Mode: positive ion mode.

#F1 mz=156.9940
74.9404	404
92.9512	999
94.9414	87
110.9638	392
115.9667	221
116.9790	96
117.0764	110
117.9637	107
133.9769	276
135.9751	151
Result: Reads as inorganic or metal-containing ion. (p = 0.80). tR 540 s.

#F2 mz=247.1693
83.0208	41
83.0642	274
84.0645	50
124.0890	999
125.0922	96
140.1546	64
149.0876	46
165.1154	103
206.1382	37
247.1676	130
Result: Tentative composition C12H19N6+. This scan alone may not settle the call. Much of the strong signal is not assigned to this ion. tR 530 s.

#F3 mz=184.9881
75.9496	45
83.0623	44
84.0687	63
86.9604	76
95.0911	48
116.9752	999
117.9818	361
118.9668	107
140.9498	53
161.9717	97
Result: Reads as inorganic or metal-containing ion. This scan alone may not settle the call. (p = 0.73). tR 536 s.

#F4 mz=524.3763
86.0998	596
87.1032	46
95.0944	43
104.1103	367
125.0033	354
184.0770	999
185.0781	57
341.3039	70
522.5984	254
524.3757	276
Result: The ion is C26H55NO7P+. This scan alone may not settle the call. (p = 0.94). tR 528 s.
Assigned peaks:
  341.3039 = C21H41O3+
  524.3757 = C26H55NO7P+ precursor

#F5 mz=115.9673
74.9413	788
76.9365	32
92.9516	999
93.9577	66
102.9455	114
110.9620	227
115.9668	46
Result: Reads as inorganic or metal-containing ion. (p = 0.80). tR 537 s.

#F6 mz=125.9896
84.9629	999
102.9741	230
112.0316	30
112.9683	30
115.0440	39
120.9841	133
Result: Reads as inorganic or metal-containing ion. (p = 0.80). tR 551 s.

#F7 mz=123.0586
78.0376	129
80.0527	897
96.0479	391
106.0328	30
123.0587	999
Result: Mass differences fit HCN to 96.0479, HNCO to 80.0527, CH3NO to 78.0376. tR 631 s.

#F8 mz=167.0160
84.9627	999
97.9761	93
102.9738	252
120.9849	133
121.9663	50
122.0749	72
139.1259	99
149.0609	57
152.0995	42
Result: Reads as inorganic or metal-containing ion. (p = 0.80). tR 582 s.

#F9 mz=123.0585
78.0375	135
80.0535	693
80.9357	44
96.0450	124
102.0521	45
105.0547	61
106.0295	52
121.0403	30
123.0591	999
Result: Mass differences fit HNCO to 80.0535, CH3NO to 78.0375. tR 565 s.

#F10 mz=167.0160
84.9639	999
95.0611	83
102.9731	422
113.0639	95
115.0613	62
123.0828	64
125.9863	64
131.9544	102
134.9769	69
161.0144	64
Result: Reads as inorganic or metal-containing ion. (p = 0.80). tR 613 s.

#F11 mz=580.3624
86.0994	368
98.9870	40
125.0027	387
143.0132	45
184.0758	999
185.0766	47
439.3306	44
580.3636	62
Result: Ion C28H55NO9P+, likely [M+H]+ of C28H54NO9P; structure open. Class: Glycerophospholipids. (p = 0.91). tR 521 s.

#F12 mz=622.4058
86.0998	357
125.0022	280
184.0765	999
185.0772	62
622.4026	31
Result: Tentatively the lipid PC 23:1;O (C31H60NO9P, [M+H]+). (p = 0.93). tR 525 s.

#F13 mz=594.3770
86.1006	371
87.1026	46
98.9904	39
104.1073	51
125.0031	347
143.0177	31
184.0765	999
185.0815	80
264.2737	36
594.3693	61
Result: Probably PC 21:1;O, C29H57NO9P, as [M]+. (p = 0.82). tR 526 s.
Assigned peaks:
  104.1073 = C5H14NO+

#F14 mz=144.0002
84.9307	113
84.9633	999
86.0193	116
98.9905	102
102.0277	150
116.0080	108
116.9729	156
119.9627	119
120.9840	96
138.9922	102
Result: Reads as inorganic or metal-containing ion. This scan alone may not settle the call. (p = 0.75). tR 550 s.

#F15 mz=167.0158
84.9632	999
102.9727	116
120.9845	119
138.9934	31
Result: Reads as inorganic or metal-containing ion. (p = 0.80). tR 549 s.

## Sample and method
Organism: Mus musculus
Instrument: maXis
Health: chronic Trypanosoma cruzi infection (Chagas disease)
Material: heart tissue
Data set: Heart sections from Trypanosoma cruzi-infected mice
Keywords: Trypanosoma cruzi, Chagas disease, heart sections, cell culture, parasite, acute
